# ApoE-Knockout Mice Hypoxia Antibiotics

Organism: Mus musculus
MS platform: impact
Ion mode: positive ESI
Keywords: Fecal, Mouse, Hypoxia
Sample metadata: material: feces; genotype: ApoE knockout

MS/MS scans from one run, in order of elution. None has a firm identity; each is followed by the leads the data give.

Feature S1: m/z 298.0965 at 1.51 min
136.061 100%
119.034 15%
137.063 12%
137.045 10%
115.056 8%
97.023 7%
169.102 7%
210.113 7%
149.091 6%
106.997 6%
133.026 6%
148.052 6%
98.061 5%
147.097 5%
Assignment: [M+H]+ of C11H15N5O3S; best candidate, uncertain: 5'-methylthioadenosine, CSCC1OC(n2cnc3c(N)ncnc32)C(O)C1O. (p = 0.70).
Chance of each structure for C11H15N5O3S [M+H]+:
- 0.70 5'-methylthioadenosine, CSCC1OC(n2cnc3c(N)ncnc32)C(O)C1O
- 0.30 not listed
Assigned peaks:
- m/z 98.061 C5H8NO+
- m/z 136.061 C5H6N5+
- m/z 137.045 C5H5N4O+

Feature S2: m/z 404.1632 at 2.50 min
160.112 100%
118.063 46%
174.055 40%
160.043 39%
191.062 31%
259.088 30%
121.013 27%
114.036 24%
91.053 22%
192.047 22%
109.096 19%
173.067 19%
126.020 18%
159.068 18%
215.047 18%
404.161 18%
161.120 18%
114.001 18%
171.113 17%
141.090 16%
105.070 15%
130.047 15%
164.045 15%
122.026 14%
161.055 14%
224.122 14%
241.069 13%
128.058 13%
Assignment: Tentative composition C20H26N3O4S+. (p = 0.52).
Assigned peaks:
- m/z 105.070 C8H9+
- m/z 114.001 C4H4NOS+
- m/z 122.026 C3H8NO2S+
- m/z 141.090 C8H13O2+
- m/z 159.068 C10H9NO+•
- m/z 160.043 C6H10NO2S+
- m/z 160.112 C11H14N+
- m/z 161.055 C5H9N2O4+
- m/z 161.120 C11H15N+•
- m/z 164.045 C7H6N3O2+
- m/z 171.113 C8H15N2O2+
- m/z 174.055 C10H8NO2+
- m/z 192.047 C10H10NOS+
- m/z 224.122 C11H18N3S+
- m/z 241.069 C15H13OS+
- m/z 259.088 C11H17NO4S+•
- m/z 404.161 C20H26N3O4S+ precursor

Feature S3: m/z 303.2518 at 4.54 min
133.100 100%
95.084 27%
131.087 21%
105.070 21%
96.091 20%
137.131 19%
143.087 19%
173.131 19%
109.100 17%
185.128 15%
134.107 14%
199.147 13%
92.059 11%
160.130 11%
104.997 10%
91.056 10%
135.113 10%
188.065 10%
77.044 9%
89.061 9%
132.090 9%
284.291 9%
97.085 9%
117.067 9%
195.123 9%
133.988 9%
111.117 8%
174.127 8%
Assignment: Tentative composition C17H35O4+.

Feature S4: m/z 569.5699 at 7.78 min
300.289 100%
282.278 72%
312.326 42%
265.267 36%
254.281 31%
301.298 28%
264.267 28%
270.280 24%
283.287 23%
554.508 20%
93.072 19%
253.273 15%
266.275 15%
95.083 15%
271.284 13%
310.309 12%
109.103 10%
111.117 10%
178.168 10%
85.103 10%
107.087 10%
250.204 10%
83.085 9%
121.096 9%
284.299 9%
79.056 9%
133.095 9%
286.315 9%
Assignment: By mass alone: 111.117 C8H15+, 83.085 C6H11+.

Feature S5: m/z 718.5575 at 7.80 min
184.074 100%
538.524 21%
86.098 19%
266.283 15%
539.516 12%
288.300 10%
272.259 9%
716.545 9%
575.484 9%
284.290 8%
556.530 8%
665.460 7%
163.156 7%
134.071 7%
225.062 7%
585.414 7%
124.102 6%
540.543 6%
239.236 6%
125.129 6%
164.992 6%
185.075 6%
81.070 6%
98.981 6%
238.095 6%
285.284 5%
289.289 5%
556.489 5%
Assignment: By mass alone: 163.156 C6H19N4O+, 81.070 C6H9+.
